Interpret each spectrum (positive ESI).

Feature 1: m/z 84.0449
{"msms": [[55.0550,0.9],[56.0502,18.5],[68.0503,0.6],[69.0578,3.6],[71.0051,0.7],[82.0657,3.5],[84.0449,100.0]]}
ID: C4H6NO+; most likely C4H5NO as [M+H]+. No structure assigned. (p = 0.79). Eluted at 8.4 min.

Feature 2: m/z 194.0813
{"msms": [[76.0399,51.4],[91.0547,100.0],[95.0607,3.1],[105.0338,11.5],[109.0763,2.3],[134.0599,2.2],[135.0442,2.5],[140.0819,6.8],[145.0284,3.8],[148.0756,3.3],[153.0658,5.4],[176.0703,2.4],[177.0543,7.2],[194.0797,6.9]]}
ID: Assigned ions: 91.0547 C7H7+, 76.0399 C2H6NO2+. Tentatively Phenylacetylglycine, O=C(O)CNC(=O)Cc1ccccc1 or a related isomer (C10H11NO3, [M+H]+). (p = 0.52). Eluted at 8.4 min.
Chance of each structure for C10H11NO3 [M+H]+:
0.36 Phenylacetylglycine, O=C(O)CNC(=O)Cc1ccccc1
0.64 other

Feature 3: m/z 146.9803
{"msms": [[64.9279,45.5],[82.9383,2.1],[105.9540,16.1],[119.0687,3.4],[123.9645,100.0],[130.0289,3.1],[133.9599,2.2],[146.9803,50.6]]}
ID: Reads as inorganic or metal-containing ion. (p = 0.80). Eluted at 8.4 min.

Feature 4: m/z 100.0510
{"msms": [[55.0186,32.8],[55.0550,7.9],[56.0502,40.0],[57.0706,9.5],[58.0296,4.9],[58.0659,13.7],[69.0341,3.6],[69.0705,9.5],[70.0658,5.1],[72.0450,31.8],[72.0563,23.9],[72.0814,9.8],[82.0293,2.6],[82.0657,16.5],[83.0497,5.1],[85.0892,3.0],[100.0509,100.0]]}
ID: Best ion formula, uncertain: C3H6N3O+. Eluted at 8.4 min.

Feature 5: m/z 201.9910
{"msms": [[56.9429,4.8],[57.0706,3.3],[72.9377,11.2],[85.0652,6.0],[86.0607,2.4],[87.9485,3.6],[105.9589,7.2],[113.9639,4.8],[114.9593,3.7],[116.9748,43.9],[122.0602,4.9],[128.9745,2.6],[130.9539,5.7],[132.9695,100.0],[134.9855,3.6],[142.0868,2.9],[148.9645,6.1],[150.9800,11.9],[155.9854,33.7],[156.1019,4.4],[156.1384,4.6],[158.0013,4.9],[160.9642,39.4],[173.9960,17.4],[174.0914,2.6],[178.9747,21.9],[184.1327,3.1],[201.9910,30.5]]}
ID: Reads as inorganic or metal-containing ion. (p = 0.80). Eluted at 8.4 min.

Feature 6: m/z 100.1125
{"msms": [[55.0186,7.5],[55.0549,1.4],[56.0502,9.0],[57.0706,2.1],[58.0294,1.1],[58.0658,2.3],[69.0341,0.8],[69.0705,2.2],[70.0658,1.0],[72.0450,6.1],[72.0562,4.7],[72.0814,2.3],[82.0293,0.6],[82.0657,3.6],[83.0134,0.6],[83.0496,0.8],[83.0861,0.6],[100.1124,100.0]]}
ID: Best ion formula, uncertain: C6H14N+. Eluted at 8.5 min.

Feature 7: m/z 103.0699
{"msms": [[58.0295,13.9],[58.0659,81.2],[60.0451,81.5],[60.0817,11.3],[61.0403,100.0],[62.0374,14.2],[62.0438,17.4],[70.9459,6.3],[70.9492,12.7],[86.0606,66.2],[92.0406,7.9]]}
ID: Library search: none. No formula scored well. Eluted at 8.5 min.

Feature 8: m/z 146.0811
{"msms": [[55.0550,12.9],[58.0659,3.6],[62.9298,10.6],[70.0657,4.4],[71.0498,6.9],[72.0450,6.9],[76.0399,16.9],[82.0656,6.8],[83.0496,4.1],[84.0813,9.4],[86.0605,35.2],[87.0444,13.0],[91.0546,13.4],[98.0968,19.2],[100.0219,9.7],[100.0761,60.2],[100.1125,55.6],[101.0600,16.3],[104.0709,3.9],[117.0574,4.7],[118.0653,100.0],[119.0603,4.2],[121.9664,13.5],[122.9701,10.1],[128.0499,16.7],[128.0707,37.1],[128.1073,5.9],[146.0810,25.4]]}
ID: C6H12NO3+; most likely C6H11NO3 as [M+H]+. No structure assigned. Eluted at 8.5 min.

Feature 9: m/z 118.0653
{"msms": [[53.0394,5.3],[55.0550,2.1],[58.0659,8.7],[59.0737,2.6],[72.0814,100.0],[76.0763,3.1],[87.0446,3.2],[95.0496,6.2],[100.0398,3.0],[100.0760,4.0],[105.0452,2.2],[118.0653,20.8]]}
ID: Best ion formula, uncertain: C8H8N+. Much of the strong signal is not assigned to this ion. Eluted at 8.5 min.

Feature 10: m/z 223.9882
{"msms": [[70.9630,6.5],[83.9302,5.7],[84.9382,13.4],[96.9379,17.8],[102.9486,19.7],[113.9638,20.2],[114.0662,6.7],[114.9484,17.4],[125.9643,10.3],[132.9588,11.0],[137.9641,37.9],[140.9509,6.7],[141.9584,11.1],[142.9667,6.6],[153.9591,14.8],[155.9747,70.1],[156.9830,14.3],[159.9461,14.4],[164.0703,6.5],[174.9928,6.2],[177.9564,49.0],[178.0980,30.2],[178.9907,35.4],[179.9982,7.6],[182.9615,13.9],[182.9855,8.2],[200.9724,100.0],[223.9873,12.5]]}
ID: Reads as inorganic or metal-containing ion. (p = 0.80). Eluted at 8.5 min.

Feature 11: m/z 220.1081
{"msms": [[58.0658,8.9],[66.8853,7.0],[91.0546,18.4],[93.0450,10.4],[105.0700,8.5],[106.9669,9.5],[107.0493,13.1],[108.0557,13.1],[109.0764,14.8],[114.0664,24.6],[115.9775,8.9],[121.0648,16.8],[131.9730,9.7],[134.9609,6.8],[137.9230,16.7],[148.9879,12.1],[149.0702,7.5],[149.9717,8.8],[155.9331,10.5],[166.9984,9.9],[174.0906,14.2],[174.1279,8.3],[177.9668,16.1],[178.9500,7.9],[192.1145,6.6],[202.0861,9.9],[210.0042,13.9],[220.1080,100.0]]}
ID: Main product ions: 121.0648 C8H9O+, 114.0664 C4H8N3O+, 91.0546 C7H7+. Best ion formula, uncertain: C11H14N3O2+. Eluted at 8.5 min.

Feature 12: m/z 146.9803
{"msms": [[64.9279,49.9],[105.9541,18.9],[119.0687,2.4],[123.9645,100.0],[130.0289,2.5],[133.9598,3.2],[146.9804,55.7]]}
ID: Reads as inorganic or metal-containing ion. (p = 0.80). Eluted at 8.6 min.

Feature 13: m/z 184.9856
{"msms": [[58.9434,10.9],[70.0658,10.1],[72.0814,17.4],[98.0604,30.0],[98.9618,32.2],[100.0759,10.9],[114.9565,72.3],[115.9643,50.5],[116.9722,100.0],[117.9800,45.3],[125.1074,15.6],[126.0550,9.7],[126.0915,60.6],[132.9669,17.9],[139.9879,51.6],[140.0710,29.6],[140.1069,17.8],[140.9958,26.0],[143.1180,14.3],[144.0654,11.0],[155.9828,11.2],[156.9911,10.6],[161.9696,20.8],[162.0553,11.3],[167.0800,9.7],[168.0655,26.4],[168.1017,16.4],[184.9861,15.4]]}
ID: Reads as inorganic or metal-containing ion. (p = 0.80). Eluted at 8.6 min.

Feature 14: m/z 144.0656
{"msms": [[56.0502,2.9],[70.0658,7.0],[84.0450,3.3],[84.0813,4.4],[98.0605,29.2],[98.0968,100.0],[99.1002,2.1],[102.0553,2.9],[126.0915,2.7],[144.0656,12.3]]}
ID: C6H10NO3+; most likely C6H9NO3 as [M+H]+. No structure assigned. Eluted at 8.6 min.

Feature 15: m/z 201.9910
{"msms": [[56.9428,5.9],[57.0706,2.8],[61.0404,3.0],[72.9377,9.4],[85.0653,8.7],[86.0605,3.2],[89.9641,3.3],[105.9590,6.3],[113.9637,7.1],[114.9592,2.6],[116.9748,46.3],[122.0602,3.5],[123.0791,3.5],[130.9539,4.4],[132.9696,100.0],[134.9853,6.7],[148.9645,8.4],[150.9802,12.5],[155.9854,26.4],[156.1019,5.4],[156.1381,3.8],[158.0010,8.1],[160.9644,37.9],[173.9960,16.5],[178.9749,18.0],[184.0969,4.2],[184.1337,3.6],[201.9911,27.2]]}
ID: Reads as inorganic or metal-containing ion. (p = 0.80). Eluted at 8.6 min.

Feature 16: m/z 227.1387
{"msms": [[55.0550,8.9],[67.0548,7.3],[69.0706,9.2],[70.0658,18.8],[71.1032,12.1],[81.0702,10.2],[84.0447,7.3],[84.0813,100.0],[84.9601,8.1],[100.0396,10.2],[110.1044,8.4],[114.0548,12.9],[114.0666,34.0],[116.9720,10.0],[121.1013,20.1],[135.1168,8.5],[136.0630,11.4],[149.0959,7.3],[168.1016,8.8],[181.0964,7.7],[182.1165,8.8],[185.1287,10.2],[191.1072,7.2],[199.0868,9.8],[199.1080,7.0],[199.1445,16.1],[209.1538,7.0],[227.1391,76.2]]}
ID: Main product ions: 121.1013 C9H13+, 84.0813 C5H10N+. Best ion formula, uncertain: C11H19N2O3+. Likely class: Carboxylic acids and derivatives. (p = 0.71). Eluted at 8.7 min.

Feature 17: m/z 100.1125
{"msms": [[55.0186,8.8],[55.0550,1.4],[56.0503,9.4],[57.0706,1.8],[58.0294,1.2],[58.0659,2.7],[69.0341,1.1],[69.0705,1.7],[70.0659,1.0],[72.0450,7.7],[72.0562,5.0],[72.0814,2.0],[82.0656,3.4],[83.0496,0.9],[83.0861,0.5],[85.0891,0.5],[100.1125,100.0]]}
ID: Best ion formula, uncertain: C6H14N+. Eluted at 8.7 min.

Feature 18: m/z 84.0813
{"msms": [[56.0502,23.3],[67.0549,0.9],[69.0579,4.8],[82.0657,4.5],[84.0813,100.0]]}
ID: C5H10N+; most likely C5H9N as [M+H]+. No structure assigned. (p = 0.73). Eluted at 8.7 min.
Chance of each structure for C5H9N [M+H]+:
0.13 Pentanenitrile, CCCCC#N
0.04 N-ethylcyclopropen-1-amine, CCNC1=CC1
0.83 other

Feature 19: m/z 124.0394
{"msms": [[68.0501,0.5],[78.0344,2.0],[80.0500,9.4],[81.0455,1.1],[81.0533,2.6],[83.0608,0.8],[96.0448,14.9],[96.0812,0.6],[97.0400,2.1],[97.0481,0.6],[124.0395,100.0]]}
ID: Likely nicotinic acid, O=C(O)c1cccnc1 (C6H5NO2, [M+H]+). (p = 0.87). Eluted at 8.7 min.
Chance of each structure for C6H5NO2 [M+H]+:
0.87 nicotinic acid, O=C(O)c1cccnc1
0.13 other

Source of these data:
Mass spectrometer: Q Exactive Plus
Study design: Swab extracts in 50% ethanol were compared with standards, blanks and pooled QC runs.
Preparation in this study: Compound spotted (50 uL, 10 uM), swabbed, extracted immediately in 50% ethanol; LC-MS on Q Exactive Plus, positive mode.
This injection: run type: standard; material: carnitine standard; method: positive mode, Q Exactive Plus
Study: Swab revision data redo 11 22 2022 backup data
Keywords: mass spectrometry, Carnitine, Cyclobenzaprine, Hydroxybupropion, Phenylacetyl L-glutamine
